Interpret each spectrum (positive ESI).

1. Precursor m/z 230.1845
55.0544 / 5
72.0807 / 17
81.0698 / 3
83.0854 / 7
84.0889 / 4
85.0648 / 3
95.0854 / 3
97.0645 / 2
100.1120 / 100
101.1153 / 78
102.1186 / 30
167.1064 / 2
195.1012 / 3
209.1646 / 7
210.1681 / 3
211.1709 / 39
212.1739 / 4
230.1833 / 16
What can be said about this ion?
Small ions: 100.1120 C6H14N+, 83.0854 C6H11+, 72.0807 C4H10N+. No confident formula. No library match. RT = 65 s

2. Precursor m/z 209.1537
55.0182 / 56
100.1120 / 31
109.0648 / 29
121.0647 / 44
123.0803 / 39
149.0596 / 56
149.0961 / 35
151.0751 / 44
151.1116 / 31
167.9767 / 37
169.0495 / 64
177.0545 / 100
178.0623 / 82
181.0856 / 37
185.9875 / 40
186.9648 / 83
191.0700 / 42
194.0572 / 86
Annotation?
Ion C13H21O2+, likely [M+H]+ of C13H20O2; structure open. Much of the strong signal is not assigned to this ion. RT = 92 s

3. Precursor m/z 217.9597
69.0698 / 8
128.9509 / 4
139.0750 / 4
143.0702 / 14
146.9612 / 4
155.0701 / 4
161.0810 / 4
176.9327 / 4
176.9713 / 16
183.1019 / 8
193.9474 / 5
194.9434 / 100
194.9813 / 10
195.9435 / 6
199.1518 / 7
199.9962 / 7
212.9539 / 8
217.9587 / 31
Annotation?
Reads as inorganic or metal-containing ion. A better scan would help confirm this. Estimated probability 0.78. RT = 119 s

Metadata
Source given for the study: built environment
Instrument: Q Exactive
Study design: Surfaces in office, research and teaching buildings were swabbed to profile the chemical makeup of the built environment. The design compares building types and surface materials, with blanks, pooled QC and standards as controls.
Setting: office building
Extract: 50% ethanol
Method: C18 positive ESI Q Exactive Plus
Surface location: floor_addIfOfficeOrLab
Material: vinyl surface swab
Data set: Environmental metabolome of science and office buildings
